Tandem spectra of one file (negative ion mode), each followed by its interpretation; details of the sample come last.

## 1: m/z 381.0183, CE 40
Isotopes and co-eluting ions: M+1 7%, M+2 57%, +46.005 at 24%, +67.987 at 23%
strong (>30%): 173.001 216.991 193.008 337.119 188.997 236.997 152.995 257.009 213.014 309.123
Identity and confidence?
Ranked ion formulas (unconfirmed): C17H14ClO6S- (score 0.10, explains 76%). RT = 5.8 min

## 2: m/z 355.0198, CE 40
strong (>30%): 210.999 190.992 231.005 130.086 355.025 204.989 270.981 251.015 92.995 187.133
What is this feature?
Ranked ion formulas (unconfirmed): C9H12N2O11P- (score 0.26, explains 79%). The spectrum may be mixed. RT = 5.9 min

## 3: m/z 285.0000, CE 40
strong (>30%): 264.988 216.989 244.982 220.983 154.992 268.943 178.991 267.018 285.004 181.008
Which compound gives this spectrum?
Neutral losses: CH2O2 + H2O to 220.983. The spectrum may be mixed. RT = 5.8 min

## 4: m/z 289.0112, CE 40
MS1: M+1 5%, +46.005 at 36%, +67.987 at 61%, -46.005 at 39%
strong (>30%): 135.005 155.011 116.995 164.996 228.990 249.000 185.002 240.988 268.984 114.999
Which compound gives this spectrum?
Neutral losses: C2H4O2 to 228.990. RT = 5.8 min

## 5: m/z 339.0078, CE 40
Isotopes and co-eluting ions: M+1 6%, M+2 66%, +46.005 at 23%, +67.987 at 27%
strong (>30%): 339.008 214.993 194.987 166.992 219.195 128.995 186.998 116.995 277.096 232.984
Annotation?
No annotation. RT = 5.8 min

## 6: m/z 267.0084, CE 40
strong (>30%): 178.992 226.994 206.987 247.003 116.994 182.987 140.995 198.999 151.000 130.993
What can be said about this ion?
Neutral losses: HF to 247.003, C2H4O2 to 206.987. The spectrum may be mixed. RT = 5.8 min

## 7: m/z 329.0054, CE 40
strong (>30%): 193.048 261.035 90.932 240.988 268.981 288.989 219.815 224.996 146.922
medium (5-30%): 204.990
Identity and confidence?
Reads as metal adduct ion. (p = 0.50) The spectrum may be mixed. RT = 5.8 min

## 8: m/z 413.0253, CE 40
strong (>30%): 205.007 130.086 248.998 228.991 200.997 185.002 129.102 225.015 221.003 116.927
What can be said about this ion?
Reads as metal adduct ion. (p = 0.53) The spectrum may be mixed. RT = 5.8 min

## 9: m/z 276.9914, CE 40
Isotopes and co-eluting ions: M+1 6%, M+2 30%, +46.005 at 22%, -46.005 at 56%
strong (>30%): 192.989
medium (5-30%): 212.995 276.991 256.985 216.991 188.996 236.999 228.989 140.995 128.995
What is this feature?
Tentative composition C8H3F6O4-. This ion alone may not settle the call. (p = 0.58). RT = 5.7 min.
Annotated peaks: 192.989 C7HF4O2- | 212.995 C7H2F5O2- | 256.985 C8H2F5O4- | 276.991 C8H3F6O4- precursor

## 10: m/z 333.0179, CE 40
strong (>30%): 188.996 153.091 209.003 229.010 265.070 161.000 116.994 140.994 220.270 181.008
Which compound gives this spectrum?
Ranked ion formulas (unconfirmed): C13H14ClO6S- (score 0.24, explains 86%). The spectrum may be mixed. RT = 5.7 min

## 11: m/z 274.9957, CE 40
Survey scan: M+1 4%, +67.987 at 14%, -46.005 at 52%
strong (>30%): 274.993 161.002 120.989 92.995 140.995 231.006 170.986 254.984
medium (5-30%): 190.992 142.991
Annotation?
Neutral losses: CO2 to 231.006. RT = 5.8 min

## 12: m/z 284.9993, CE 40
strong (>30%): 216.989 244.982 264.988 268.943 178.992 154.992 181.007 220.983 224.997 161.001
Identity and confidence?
Neutral losses: CH2O2 + H2O to 220.983. The spectrum may be mixed. RT = 5.9 min

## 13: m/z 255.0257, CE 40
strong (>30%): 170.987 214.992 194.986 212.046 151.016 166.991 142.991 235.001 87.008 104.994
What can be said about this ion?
Unassigned. The spectrum may be mixed. RT = 5.8 min

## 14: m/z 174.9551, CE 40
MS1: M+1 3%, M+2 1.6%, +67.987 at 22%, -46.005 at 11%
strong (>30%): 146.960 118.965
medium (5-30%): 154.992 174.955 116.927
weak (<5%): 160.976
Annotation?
Reads as inorganic or metal-containing ion. (p = 0.80). RT = 5.9 min

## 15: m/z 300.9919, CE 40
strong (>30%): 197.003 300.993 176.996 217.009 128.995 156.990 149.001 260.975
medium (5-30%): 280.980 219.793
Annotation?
Reads as metal adduct ion. (p = 0.53) The spectrum may be mixed. RT = 5.7 min

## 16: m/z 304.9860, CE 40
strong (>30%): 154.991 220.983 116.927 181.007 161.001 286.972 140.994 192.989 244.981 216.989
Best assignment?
Tentative composition C7H4F6NaO5-. This ion alone may not settle the call. (p = 0.57) The spectrum may be mixed. RT = 5.8 min.
Annotated peaks: 181.007 C4H3F6O- | 192.989 C5H2F4NaO2- | 286.972 C7H2F6NaO4-

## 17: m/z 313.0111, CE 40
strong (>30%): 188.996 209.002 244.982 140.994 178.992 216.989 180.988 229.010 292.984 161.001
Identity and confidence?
Reads as metal adduct ion. (p = 0.51) The spectrum may be mixed. RT = 5.9 min

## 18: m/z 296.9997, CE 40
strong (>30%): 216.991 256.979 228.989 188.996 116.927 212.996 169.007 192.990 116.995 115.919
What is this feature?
Tentative composition C8H4F7O4-. This ion alone may not settle the call. (p = 0.67) The spectrum may be mixed. RT = 5.7 min.
Annotated peaks: 116.995 C5F3- | 188.996 C5H2F5O2-

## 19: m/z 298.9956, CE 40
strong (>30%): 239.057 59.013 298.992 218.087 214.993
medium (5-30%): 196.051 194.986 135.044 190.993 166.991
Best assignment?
Unknown. The spectrum may be mixed. RT = 5.8 min

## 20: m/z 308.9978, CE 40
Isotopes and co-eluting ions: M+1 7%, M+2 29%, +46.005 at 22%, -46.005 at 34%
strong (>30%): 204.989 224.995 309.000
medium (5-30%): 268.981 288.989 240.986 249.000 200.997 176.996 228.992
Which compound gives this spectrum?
Tentative composition C7H5F7NaO4-. This ion alone may not settle the call. (p = 0.67). RT = 5.8 min.
Annotated peaks: 176.996 C4H2F5O2- | 224.995 C6H3F5NaO2- | 249.000 C4H4F7O4- | 288.989 C7H4F6NaO4-

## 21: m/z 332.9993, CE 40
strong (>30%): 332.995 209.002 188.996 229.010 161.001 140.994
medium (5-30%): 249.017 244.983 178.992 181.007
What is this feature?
Ranked ion formulas (unconfirmed): C14H9N2O4S2- (score 0.13, explains 88%). The spectrum may be mixed. RT = 5.8 min

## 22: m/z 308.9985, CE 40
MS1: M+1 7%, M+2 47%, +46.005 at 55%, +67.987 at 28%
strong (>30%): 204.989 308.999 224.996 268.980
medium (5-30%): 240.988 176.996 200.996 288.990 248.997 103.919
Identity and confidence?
Tentative composition C7H5F7NaO4-. This ion alone may not settle the call. (p = 0.82). RT = 5.8 min.
Annotated peaks: 176.996 C4H2F5O2- | 288.990 C7H4F6NaO4- | 308.999 C7H5F7NaO4- precursor

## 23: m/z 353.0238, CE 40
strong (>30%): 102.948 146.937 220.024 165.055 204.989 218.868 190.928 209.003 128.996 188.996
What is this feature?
Reads as metal adduct ion. (p = 0.52) The spectrum may be mixed. RT = 5.8 min

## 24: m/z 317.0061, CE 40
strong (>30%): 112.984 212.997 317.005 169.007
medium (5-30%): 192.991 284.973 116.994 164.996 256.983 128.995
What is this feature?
Unassigned. The spectrum may be mixed. RT = 5.7 min

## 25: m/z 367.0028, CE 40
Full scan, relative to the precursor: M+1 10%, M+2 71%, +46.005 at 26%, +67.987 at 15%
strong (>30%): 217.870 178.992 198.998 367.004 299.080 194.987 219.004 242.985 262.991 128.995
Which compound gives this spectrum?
Not annotated. RT = 5.8 min

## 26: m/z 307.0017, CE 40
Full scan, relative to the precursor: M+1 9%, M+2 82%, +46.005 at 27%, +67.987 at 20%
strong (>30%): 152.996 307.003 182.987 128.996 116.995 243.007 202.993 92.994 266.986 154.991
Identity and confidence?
Possibly a dimer of the ion at 152.996. RT = 5.8 min

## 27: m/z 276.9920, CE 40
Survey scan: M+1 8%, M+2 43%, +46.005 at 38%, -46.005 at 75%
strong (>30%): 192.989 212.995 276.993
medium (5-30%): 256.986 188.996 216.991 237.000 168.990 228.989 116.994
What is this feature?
Tentative composition C8H3F6O4-. This ion alone may not settle the call. (p = 0.81). RT = 5.7 min.
Annotated peaks: 116.994 C5F3- | 192.989 C7HF4O2- | 212.995 C7H2F5O2- | 256.986 C8H2F5O4- | 276.993 C8H3F6O4- precursor

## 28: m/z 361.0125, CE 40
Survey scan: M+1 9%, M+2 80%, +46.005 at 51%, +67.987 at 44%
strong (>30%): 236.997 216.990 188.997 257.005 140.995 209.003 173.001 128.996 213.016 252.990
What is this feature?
Ranked ion formulas (unconfirmed): C8H14N2O10PS- (score 0.18, explains 91%). RT = 5.8 min

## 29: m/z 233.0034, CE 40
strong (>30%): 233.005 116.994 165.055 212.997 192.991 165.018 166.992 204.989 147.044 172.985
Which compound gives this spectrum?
Tentative composition C7H3F6O2-. This ion alone may not settle the call. The spectrum may be mixed. RT = 5.7 min

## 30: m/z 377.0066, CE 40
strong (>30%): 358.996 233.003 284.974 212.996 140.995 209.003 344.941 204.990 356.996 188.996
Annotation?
Ranked ion formulas (unconfirmed): C13H8F3N2O6S- (score 0.34, explains 86%); C12H7F2N2O10- (score 0.34, explains 86%); C16H7F2N2O5S- (score 0.32, explains 86%). Neutral losses: H2O to 358.996, HF to 356.996. The spectrum may be mixed. RT = 5.8 min

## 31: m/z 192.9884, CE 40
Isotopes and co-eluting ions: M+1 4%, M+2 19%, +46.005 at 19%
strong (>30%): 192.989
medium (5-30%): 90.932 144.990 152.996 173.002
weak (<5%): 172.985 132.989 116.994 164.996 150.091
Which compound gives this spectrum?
Ion formula C5F7-; adduct and structure open. This ion alone may not settle the call. RT = 5.8 min

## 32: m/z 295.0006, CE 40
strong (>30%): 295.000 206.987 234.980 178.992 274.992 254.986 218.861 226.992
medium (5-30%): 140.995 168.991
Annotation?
Neutral losses: HF to 274.992, C2H4O2 to 234.980. The spectrum may be mixed. RT = 5.8 min

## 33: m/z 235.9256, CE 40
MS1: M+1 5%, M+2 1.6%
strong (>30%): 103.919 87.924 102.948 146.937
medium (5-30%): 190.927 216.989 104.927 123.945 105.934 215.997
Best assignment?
Reads as inorganic or metal-containing ion. (p = 0.80). RT = 5.8 min

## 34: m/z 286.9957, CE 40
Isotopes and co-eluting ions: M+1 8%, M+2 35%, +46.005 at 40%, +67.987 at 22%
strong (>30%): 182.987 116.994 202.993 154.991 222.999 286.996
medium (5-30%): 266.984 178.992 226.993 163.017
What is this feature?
Tentative composition C9H4F5O5-. This ion alone may not settle the call. (p = 0.60). RT = 5.8 min.
Annotated peaks: 116.994 C5F3- | 178.992 C7F5- | 182.987 C6F5O- | 222.999 C8H3F4O3- | 286.996 C9H4F5O5- precursor

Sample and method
Organism or sample type: Edwardsiella tarda
MS platform: Agilent 6470A
Preparation in this study: Cells grown in M9 with or without Arg for 5 h, quenched in cold methanol, extracted with methanol, dried, redissolved in 80% methanol; Vanquish UHPLC with C18 column, Orbitrap MS, Compound Discoverer.
Sample: strain: ATCC 15947; treatment: exogenous L-arginine; medium: M9 minimal medium; time: 5 h; material: Bacterial cells
Dataset: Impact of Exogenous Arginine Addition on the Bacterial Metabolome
